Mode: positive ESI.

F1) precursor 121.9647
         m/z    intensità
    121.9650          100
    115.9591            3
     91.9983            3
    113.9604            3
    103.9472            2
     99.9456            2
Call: Reads as inorganic or metal-containing ion. (p = 0.65). RT 9.6 min.

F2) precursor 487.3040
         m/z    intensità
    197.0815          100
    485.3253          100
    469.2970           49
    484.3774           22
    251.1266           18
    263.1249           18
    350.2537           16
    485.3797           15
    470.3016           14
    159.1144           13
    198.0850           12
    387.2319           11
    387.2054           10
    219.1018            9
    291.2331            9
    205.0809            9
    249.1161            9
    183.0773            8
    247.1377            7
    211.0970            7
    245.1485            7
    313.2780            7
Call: Best ion formula, uncertain: C29H43O6+. This scan alone may not settle the call. RT 9.6 min.

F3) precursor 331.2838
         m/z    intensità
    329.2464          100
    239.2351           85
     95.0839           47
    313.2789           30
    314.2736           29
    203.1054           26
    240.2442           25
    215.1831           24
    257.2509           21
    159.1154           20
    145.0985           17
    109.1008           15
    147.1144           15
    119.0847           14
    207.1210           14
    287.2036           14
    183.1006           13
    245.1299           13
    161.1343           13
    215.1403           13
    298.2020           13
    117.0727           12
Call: Composition C19H39O4+; not identified further. This scan alone may not settle the call. Much of the strong signal is not assigned to this ion. RT 9.7 min.

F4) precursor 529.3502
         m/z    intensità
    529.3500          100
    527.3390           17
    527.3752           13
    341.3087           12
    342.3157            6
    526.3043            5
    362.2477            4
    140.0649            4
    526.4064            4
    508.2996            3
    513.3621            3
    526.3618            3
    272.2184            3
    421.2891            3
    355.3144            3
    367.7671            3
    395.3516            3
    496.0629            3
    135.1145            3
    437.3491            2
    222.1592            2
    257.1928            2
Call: Best ion formula, uncertain: C30H50NaO6+. This scan alone may not settle the call. RT 9.7 min.

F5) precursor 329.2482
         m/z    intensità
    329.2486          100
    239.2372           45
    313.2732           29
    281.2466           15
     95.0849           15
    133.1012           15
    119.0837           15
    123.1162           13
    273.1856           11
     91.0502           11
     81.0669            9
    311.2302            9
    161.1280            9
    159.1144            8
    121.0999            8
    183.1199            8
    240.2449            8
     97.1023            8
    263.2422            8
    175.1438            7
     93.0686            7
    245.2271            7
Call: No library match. No formula scored well. By mass alone: 123.1162 C9H15+, 95.0849 C7H11+. RT 9.7 min.

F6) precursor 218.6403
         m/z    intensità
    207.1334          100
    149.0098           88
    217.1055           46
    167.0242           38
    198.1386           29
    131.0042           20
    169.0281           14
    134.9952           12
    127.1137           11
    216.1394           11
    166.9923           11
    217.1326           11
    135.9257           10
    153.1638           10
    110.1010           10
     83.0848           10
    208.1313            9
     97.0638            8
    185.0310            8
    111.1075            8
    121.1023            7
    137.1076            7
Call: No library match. No formula scored well. RT 9.7 min.

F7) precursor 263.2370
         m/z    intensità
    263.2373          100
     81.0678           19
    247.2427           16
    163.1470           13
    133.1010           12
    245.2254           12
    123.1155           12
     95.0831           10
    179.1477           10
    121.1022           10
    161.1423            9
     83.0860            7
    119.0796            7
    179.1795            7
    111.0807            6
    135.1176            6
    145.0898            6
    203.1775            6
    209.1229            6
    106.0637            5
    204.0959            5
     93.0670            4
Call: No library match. No formula scored well. Losses from the precursor: H2O to 245.2254. By mass alone: 163.1470 C12H19+. RT 9.9 min.

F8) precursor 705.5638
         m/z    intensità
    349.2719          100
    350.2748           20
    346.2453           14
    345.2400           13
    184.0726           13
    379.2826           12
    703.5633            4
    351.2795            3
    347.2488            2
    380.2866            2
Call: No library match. Formula candidates: C38H77N2O9+ (85% of fragment height). RT 9.9 min.

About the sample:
Organism or sample type: Mus musculus
Instrument: maXis
Study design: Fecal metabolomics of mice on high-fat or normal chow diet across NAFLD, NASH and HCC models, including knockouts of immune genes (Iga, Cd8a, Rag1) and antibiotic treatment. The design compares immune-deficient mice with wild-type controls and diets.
Material: feces
Antibiotics: none
Strain: C57Bl/6
Treatment: high-fat diet
Health: NASH, obesity, no IgA
Extract: ethanol-water (9:1)
Genotype: Iga knockout
Time: 6 months
Method: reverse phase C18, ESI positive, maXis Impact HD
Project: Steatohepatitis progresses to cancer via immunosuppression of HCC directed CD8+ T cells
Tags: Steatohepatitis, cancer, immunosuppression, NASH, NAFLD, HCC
